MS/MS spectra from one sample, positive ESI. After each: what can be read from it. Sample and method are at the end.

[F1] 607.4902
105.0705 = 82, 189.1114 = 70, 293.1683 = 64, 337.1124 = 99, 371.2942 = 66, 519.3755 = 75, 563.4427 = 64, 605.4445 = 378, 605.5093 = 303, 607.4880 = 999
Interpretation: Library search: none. No formula scored well. RT 633 s.

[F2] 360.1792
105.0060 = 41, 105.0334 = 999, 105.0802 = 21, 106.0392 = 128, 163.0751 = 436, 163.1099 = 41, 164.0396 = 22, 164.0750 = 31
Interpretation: Ion formula probably C20H26NO5+. RT 654 s.
Structure candidates for C20H22O5 [M+NH4]+, most likely first: Di(propylene glycol) dibenzoate, CC(COCC(C)OC(=O)c1ccccc1)OC(=O)c1ccccc1 29%; 2-(2-benzoyloxypropoxy)propyl benzoate, CC(COC(=O)c1ccccc1)OCC(C)OC(=O)c1ccccc1 19%; 2-(1-benzoyloxypropan-2-yloxy)propyl benzoate, CC(COC(=O)c1ccccc1)OC(C)COC(=O)c1ccccc1 6%; 3-(3-benzoyloxypropoxy)propyl benzoate, O=C(OCCCOCCCOC(=O)c1ccccc1)c1ccccc1 4%; something else 42%

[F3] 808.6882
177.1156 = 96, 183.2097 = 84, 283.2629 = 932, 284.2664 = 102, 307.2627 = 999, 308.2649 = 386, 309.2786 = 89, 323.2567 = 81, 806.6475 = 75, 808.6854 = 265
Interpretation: [M+NH4]+ of C45H90O10; a weak lead is CCCCCCCCCCCCCCCC(=O)OCCOCCOCCOCCOCCOCCOCCOCCOCCCCCCCCCCCCC or something close to it. RT 648 s.
Structure candidates for C45H90O10 [M+NH4]+, most likely first: CCCCCCCCCCCCCCCC(=O)OCCOCCOCCOCCOCCOCCOCCOCCOCCCCCCCCCCCCC 69%; something else 31%

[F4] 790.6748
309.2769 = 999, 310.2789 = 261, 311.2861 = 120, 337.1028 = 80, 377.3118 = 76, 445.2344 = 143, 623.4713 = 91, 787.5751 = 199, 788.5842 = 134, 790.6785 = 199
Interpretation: C45H92NO9+; most likely C45H88O9 as [M+NH4]+. No structure assigned. This scan alone may not settle the call. RT 659 s.
Structure candidates for C45H88O9 [M+NH4]+, most likely first: CCCCCCCCC=CCCCCCCCC(=O)OCCOCCOCCOCCOCCOCCOCCOCCCCCCCCCCCCC (in silico) 15%; something else 85%

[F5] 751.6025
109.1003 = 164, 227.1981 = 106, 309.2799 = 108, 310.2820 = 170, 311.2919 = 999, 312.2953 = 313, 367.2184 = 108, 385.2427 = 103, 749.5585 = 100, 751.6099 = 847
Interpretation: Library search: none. No formula scored well. Low-mass fragments fit 109.1003 C8H13+. RT 649 s.

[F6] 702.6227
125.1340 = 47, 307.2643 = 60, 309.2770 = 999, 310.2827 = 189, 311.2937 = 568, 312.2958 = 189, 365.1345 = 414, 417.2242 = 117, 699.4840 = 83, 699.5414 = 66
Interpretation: Ion formula probably C41H84NO7+. RT 638 s.

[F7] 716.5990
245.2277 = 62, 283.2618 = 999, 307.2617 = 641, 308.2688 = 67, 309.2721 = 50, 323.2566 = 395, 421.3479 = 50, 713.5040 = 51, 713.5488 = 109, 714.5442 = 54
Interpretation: Ion formula probably C41H82NO8+. RT 660 s.

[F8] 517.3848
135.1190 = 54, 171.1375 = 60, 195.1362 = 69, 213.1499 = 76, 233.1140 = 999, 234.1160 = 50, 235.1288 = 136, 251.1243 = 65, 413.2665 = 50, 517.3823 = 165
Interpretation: C30H54NaO5+; most likely C30H54O5 as [M+Na]+. No structure assigned. This scan alone may not settle the call. RT 622 s.

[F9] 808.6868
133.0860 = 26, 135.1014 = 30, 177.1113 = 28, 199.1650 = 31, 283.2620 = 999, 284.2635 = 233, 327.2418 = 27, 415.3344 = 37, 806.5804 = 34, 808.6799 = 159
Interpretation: Ion formula probably C45H94NO10+. RT 626 s.
Structure candidates for C45H90O10 [M+NH4]+, most likely first: CCCCCCCCCCCCCCCC(=O)OCCOCCOCCOCCOCCOCCOCCOCCOCCCCCCCCCCCCC 48%; something else 52%

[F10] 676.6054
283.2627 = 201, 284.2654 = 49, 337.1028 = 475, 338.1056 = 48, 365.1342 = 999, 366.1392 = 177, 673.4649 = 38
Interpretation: Ion formula probably C39H82NO7+. RT 618 s.

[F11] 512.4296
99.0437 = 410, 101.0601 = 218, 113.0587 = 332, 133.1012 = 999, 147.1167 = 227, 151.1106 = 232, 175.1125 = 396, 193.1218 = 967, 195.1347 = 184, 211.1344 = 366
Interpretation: Ion formula probably C30H58NO5+. RT 622 s.

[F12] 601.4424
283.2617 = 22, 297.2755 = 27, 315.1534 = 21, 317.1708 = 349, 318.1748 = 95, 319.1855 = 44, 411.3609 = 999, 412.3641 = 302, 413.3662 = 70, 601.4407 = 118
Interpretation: Ion formula probably C37H61O6+. This scan alone may not settle the call. RT 654 s.

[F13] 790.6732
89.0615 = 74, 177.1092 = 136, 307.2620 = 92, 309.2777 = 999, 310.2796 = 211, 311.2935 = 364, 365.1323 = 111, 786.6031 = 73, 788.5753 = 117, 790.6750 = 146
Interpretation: Ion formula probably C45H92NO9+. This scan alone may not settle the call. RT 626 s.

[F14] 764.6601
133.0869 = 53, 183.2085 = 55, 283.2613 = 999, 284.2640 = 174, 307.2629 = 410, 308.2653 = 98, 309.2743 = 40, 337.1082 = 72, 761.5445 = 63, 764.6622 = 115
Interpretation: Ion formula probably C43H90NO9+. RT 650 s.
Structure candidates for C43H86O9 [M+NH4]+, most likely first: CCCCCCCCCCCCCCCC(=O)OCCOCCOCCOCCOCCOCCOCCOCCCCCCCCCCCCC 48%; something else 52%

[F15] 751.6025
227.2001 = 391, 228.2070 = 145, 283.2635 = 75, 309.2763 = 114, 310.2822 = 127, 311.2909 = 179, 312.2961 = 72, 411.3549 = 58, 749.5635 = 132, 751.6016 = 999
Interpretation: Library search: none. No formula scored well. RT 657 s.

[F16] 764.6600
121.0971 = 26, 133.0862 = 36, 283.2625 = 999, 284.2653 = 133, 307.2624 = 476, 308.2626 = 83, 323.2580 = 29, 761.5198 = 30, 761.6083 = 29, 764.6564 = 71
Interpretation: Ion formula probably C43H90NO9+. RT 651 s.
Structure candidates for C43H86O9 [M+NH4]+, most likely first: CCCCCCCCCCCCCCCC(=O)OCCOCCOCCOCCOCCOCCOCCOCCCCCCCCCCCCC 48%; something else 52%

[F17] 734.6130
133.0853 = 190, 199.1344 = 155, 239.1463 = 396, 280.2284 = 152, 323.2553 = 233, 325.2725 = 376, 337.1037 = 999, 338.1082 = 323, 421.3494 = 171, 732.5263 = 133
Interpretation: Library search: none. No formula scored well. RT 615 s.

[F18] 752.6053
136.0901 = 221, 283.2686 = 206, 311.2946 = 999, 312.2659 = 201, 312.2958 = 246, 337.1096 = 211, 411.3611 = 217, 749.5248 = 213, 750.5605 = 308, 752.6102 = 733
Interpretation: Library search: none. No formula scored well. RT 638 s.

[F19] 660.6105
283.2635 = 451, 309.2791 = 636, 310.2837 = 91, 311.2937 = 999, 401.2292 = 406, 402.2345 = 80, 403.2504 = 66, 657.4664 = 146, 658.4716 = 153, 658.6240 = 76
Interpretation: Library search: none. Candidate ion formulas, none certain: C39H82NO6+ 0.52. If right, neutral C39H78O6, [M+NH4]+. RT 653 s.

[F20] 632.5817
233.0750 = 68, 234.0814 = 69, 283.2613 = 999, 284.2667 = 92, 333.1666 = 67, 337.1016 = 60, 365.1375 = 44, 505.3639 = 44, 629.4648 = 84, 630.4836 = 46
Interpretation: Ion formula probably C37H78NO6+. This scan alone may not settle the call. RT 643 s.
Structure candidates for C37H74O6 [M+NH4]+, most likely first: CCCCCCCCCCCCCCCC(=O)OCCOCCOCCOCCOCCCCCCCCCCCCC 22%; CCCCCCCCCCCCCCCCCCCCCCCCCCCCC(=O)OCCOCCOCCOCCO (in silico) 4%; something else 74%

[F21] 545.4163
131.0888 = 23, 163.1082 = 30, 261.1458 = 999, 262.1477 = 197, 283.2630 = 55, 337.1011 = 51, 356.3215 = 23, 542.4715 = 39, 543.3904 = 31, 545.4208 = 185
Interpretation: Ion formula probably C32H58NaO5+. This scan alone may not settle the call. RT 627 s.

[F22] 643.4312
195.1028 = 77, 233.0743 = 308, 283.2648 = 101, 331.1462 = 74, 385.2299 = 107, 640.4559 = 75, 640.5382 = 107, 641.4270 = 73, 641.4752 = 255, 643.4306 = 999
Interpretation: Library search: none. No formula scored well. RT 655 s.

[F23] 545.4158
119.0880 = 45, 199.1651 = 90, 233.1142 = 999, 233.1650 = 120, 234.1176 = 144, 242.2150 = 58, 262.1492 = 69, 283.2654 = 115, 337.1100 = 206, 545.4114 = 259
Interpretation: C32H58NaO5+; most likely C32H58O5 as [M+Na]+. No structure assigned. This scan alone may not settle the call. RT 658 s.

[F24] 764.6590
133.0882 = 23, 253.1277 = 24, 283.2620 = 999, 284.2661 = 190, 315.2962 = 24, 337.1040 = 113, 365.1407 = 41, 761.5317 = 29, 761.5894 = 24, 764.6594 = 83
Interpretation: [M+NH4]+ of C43H86O9; a weak lead is CCCCCCCCCCCCCCCC(=O)OCCOCCOCCOCCOCCOCCOCCOCCCCCCCCCCCCC or something close to it. RT 620 s.
Structure candidates for C43H86O9 [M+NH4]+, most likely first: CCCCCCCCCCCCCCCC(=O)OCCOCCOCCOCCOCCOCCOCCOCCCCCCCCCCCCC 51%; something else 49%

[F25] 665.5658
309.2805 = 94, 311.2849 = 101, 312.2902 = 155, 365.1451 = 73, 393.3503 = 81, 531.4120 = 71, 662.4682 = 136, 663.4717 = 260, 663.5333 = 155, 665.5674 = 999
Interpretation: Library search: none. No formula scored well. RT 636 s.

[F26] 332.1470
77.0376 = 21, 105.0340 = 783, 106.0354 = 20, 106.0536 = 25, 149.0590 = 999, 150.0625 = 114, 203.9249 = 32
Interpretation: Likely Diethylene glycol dibenzoate, O=C(OCCOCCOC(=O)c1ccccc1)c1ccccc1 or a close isomer (C18H18O5, [M+NH4]+). Likely class: Benzene and substituted derivatives. RT 631 s.
Structure candidates for C18H18O5 [M+NH4]+, most likely first: Diethylene glycol dibenzoate, O=C(OCCOCCOC(=O)c1ccccc1)c1ccccc1 48%; something else 52%

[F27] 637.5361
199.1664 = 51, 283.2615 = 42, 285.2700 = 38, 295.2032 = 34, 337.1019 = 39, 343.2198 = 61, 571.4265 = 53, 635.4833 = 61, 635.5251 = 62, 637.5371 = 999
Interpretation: Ion formula probably C37H74NaO6+. This ion alone may not settle the call. RT 648 s.

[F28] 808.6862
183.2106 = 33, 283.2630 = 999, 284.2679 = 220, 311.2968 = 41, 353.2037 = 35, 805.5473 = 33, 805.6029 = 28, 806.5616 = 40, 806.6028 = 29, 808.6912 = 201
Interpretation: [M+NH4]+ of C45H90O10; a weak lead is CCCCCCCCCCCCCCCC(=O)OCCOCCOCCOCCOCCOCCOCCOCCOCCCCCCCCCCCCC or something close to it. This scan alone may not settle the call. RT 627 s.
Structure candidates for C45H90O10 [M+NH4]+, most likely first: CCCCCCCCCCCCCCCC(=O)OCCOCCOCCOCCOCCOCCOCCOCCOCCCCCCCCCCCCC 70%; something else 30%

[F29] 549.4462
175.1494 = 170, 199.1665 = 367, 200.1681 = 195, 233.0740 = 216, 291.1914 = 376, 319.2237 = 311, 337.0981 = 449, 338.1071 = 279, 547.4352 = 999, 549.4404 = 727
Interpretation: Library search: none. No formula scored well. RT 643 s.

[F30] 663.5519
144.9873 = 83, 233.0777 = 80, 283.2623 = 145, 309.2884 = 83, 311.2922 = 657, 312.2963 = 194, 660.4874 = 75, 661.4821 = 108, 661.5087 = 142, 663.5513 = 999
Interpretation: Ion formula probably C41H75O6+. RT 658 s.

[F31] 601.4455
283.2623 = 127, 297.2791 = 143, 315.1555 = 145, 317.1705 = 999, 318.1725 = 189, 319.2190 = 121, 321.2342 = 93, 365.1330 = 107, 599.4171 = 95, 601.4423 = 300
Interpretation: Ion formula probably C37H61O6+. This scan alone may not settle the call. Some main peaks are unassigned, so the spectrum may be mixed. RT 642 s.

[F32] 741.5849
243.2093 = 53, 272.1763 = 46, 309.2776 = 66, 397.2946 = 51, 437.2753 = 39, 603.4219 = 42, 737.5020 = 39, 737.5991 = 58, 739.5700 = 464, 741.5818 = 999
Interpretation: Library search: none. No formula scored well. RT 627 s.

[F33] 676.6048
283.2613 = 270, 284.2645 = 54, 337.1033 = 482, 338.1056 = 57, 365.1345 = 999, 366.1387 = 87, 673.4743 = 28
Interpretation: Ion formula probably C39H82NO7+. RT 619 s.

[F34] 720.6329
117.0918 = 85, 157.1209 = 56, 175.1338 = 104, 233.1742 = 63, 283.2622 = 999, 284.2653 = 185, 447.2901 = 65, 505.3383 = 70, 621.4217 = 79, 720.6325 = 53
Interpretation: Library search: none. Candidate ion formulas, none certain: C41H86NO8+ 0.32. RT 619 s.

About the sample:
Organism: Homo sapiens
MS platform: maXis
Study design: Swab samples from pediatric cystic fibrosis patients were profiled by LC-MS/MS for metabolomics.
Method: maXis LC-MS/MS
Clinical group: pediatric cystic fibrosis
Project: Pediatric CF samples
